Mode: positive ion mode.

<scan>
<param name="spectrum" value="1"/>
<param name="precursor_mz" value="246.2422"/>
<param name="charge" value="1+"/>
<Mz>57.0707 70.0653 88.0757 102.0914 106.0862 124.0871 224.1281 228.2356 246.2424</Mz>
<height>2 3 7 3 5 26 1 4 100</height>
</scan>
Composition C14H32NO2+; not identified further. It comes off at 3.8 min.

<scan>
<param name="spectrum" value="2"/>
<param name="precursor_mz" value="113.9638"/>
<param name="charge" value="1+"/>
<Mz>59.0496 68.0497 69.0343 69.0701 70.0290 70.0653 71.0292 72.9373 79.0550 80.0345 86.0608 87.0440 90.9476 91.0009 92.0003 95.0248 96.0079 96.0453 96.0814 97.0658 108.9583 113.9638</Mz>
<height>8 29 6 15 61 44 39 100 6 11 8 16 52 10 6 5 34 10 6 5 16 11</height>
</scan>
Likely iron adduct ion: FeC2H4NO+. It comes off at 3.6 min.

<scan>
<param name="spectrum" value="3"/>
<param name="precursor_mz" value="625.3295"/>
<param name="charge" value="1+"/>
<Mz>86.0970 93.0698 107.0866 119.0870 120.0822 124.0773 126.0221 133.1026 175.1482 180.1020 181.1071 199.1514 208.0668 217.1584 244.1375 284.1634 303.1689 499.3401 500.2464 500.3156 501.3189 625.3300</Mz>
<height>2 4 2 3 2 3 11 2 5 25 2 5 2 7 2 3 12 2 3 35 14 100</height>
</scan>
Small ions: 93.0698 C7H9+, 86.0970 C5H12N+. No confident formula. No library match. It comes off at 3.8 min.

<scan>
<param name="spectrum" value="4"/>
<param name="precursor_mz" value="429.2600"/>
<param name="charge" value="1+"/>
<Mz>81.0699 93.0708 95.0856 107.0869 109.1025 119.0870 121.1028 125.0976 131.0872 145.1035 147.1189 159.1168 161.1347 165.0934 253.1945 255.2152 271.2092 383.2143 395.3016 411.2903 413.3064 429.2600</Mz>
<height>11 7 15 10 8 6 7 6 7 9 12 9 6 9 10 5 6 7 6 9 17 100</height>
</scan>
Small ions: 159.1168 C12H15+, 95.0856 C7H11+, 81.0699 C6H9+. No confident formula. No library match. It comes off at 3.7 min.

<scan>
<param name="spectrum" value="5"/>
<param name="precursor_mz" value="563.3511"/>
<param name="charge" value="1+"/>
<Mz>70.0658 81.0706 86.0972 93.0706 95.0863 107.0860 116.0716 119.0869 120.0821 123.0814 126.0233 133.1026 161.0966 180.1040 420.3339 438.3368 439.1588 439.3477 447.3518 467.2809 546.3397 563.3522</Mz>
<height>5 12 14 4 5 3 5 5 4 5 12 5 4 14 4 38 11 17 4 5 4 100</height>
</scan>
Ion formula probably C31H51N2O5S+. This ion alone may not settle the call. It comes off at 3.7 min.

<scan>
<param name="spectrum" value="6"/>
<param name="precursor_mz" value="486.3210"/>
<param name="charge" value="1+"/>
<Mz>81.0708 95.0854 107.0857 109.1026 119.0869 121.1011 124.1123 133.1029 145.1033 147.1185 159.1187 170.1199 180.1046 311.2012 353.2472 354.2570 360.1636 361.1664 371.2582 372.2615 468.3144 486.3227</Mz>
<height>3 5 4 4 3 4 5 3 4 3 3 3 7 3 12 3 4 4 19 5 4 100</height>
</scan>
Ion formula probably C29H44NO5+. It comes off at 3.7 min.

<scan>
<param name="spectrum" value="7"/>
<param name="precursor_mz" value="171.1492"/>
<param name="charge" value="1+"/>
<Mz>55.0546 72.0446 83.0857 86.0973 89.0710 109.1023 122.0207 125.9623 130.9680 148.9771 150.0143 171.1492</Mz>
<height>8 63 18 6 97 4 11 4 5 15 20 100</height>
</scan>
Tentatively 3-Cyclohexyl-1,1-dimethylurea, CN(C)C(=O)NC1CCCCC1 (C9H18N2O, [M+H]+). It comes off at 3.7 min.
Possible structures for C9H18N2O [M+H]+ (probability): 3-Cyclohexyl-1,1-dimethylurea, CN(C)C(=O)NC1CCCCC1: 0.62 | other: 0.38

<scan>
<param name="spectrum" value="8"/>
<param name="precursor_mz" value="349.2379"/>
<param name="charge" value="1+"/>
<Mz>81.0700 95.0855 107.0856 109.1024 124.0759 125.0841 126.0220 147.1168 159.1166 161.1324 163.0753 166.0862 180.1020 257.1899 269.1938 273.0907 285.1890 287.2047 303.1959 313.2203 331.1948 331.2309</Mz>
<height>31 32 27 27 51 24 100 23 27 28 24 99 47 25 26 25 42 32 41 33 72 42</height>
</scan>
Precursor loses C2H6O to 303.1959. Composition C21H33O4+; not identified further. A better scan would help confirm this. Much of the strong signal is not assigned to this ion. It comes off at 3.7 min.

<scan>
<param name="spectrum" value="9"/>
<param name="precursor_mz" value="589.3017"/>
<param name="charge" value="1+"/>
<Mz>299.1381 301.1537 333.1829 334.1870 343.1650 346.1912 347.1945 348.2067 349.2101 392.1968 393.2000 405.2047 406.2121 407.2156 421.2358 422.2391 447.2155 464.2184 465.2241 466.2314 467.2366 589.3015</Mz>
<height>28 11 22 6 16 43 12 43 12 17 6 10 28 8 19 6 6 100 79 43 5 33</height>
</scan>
C33H41N4O6+; most likely C33H40N4O6 as [M+H]+. No structure assigned. Likely class: Tetrapyrroles and derivatives. It comes off at 3.8 min.
Possible structures for C33H40N4O6 [M+H]+ (probability): CC=C1C(=CC2=NC(=Cc3[nH]c(CC4NC(=O)C(CC)=C4C)c(C)c3CCC(=O)O)C(CCC(=O)O)=C2C)NC(=O)C1C (in silico): 0.10 | other: 0.90

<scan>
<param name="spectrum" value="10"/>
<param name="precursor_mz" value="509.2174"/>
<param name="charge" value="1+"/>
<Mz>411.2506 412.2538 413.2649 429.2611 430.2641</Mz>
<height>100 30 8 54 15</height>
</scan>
Precursor loses SO3 to 429.2611. C24H38NaO8S+; most likely C24H38O8S as [M+Na]+. No structure assigned. Likely class: Steroids and steroid derivatives. A better scan would help confirm this. It comes off at 3.7 min.

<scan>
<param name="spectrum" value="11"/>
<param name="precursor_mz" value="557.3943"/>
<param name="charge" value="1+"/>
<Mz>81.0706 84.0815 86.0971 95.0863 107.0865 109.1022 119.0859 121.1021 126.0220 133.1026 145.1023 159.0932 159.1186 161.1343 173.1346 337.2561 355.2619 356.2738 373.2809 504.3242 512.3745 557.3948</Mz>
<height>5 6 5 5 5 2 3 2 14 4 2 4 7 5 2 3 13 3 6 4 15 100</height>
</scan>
Precursor loses CH3NO to 512.3745. Small ions: 119.0859 C9H11+, 95.0863 C7H11+, 86.0971 C5H12N+, 84.0815 C5H10N+, 81.0706 C6H9+. Possible markers: 86.0971 (leucine or isoleucine immonium), 84.0815 (lysine or pipecolate immonium). No confident formula. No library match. It comes off at 3.8 min.

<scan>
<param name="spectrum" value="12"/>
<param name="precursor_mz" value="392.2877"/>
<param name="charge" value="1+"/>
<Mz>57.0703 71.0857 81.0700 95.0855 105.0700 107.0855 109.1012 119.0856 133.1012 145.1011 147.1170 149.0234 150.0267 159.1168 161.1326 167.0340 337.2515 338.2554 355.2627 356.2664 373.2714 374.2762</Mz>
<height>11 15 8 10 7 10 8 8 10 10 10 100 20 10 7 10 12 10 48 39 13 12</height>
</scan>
Precursor loses H2O to 374.2762, 2 H2O to 356.2664. Composition C24H39O4+; not identified further. Likely class: Steroids and steroid derivatives. The selected precursor is its M+1 isotope peak. It comes off at 3.7 min.

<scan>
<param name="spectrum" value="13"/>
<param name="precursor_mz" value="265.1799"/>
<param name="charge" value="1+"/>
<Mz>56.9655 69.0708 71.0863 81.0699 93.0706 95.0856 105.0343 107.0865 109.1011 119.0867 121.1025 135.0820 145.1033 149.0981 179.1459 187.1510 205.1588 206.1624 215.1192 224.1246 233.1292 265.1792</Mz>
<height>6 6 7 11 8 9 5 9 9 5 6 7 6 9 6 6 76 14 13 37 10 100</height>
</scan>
Precursor loses C2H4O2 to 205.1588. Composition C16H25O3+; not identified further. A better scan would help confirm this. It comes off at 3.7 min.

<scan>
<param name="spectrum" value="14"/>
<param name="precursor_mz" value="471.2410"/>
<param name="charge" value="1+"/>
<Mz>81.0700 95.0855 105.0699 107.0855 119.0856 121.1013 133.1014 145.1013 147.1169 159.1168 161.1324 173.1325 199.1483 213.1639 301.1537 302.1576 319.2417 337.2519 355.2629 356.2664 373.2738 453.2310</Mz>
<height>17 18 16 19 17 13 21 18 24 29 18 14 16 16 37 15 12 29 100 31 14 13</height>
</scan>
Precursor loses H2O to 453.2310. Ion formula probably C24H39O7S+. Likely class: Steroids and steroid derivatives. It comes off at 3.7 min.

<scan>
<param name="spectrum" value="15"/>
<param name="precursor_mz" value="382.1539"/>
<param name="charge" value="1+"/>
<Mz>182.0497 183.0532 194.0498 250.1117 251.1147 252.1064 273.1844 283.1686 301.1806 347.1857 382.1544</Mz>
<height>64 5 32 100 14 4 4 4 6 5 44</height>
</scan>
Precursor loses C5H8O4 to 250.1117. [M+H]+ of C16H23N5O4S, probably CSc1nc(NCC=C(C)C)c2ncn(C3OC(CO)C(O)C3O)c2n1. Likely class: Purine nucleosides. It comes off at 3.7 min.
Possible structures for C16H23N5O4S [M+H]+ (probability): CSc1nc(NCC=C(C)C)c2ncn(C3OC(CO)C(O)C3O)c2n1: 0.74 | other: 0.26

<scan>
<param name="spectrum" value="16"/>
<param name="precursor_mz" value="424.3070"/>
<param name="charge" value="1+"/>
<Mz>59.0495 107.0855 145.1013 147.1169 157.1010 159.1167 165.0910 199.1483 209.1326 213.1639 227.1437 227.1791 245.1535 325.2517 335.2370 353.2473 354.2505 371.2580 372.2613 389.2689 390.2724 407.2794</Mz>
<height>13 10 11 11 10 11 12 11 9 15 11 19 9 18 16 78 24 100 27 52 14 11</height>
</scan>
Precursor loses NH3 to 407.2794, H2O + NH3 to 389.2689. [M+NH4]+ of C24H38O5; probably 3-alpha-7-beta-12-keto, CC(CCC(=O)O)C1CCC2C3C(O)CC4CC(O)CCC4(C)C3CC(=O)C12C or a near isomer. Likely class: Steroids and steroid derivatives. It comes off at 3.7 min.
Possible structures for C24H38O5 [M+NH4]+ (probability): 3-alpha-7-beta-12-keto, CC(CCC(=O)O)C1CCC2C3C(O)CC4CC(O)CCC4(C)C3CC(=O)C12C: 0.47 | CC(CCC(=O)O)C1CCC2C3C(=O)C(O)C4CC(O)CCC4(C)C3CCC12C: 0.05 | 3alpha,12beta-Dihydroxy-11-oxo-5beta-cholan-24-oic Acid, CC(CCC(=O)O)C1CCC2C3CCC4CC(O)CCC4(C)C3C(=O)C(O)C12C: 0.04 | CC(CCC(=O)O)C1CCC2C3OC(=O)CC4CC(O)CCC4(C)C3CCC12C: 0.03 | CC(CCC(=O)O)C1CC(=O)C2C3CCC4CC(O)CCC4(C)C3CC(O)C12C: 0.03 | other: 0.38

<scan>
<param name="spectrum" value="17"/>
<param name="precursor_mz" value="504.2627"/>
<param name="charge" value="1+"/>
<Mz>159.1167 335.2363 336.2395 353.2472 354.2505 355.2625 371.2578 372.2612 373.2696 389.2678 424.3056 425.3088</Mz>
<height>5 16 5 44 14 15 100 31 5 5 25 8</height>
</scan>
Precursor loses SO3 to 424.3056. Ion formula probably C24H42NO8S+. It comes off at 3.7 min.

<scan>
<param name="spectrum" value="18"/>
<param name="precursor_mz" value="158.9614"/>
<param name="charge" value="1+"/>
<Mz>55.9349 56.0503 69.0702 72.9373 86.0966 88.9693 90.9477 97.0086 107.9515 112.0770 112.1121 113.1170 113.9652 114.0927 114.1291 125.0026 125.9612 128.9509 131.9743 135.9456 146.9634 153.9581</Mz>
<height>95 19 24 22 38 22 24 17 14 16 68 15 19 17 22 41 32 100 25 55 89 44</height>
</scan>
Likely iron adduct ion: FeC3H5NO3+. It comes off at 3.7 min.

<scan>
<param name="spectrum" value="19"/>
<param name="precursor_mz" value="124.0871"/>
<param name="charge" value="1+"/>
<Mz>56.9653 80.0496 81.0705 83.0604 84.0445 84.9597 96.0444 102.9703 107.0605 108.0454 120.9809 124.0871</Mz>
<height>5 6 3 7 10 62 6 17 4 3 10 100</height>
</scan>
Ion formula probably C6H10N3+. It comes off at 3.7 min.

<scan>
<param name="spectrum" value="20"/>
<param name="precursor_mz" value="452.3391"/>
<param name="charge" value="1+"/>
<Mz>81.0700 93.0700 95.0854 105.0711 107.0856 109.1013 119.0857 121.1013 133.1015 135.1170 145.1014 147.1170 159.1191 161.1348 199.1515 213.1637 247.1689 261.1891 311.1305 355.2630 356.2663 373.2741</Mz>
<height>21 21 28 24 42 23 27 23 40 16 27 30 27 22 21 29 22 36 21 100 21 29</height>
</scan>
Ion formula probably C26H46NO5+. It comes off at 3.7 min.

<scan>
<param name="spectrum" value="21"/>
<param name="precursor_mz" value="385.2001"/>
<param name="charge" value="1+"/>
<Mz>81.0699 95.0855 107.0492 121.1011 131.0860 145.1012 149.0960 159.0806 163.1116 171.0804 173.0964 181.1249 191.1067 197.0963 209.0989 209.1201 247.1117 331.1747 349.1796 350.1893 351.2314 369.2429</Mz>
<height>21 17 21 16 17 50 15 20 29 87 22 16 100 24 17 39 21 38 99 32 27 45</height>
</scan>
Precursor loses 2 H2O to 349.1796. Ion formula probably C23H29O5+. It comes off at 3.7 min.

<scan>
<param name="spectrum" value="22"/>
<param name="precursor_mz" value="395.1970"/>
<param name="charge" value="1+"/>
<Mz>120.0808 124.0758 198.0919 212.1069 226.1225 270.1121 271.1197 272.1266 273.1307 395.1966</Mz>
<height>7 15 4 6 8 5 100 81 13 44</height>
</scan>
Ion formula probably C23H27N2O4+. It comes off at 3.7 min.

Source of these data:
Source: Mus musculus
Mass spectrometer: Q-Exactive
Preparation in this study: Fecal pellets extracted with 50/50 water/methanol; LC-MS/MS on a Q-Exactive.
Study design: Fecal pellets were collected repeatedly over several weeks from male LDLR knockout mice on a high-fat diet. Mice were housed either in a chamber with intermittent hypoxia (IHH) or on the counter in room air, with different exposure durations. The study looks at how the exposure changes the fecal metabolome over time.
Run details: material: feces; medium: high-fat diet; setting: In chamber; dose: 8 weeks; cage: 1; genotype: LDLR knockout; time: collection 15; treatment: intermittent hypoxia (IHH); extract: 50/50 water/methanol; latitude and longitude as deposited: 32.84 N, 117.26 W
Study: Mouse Fecal Metabolites
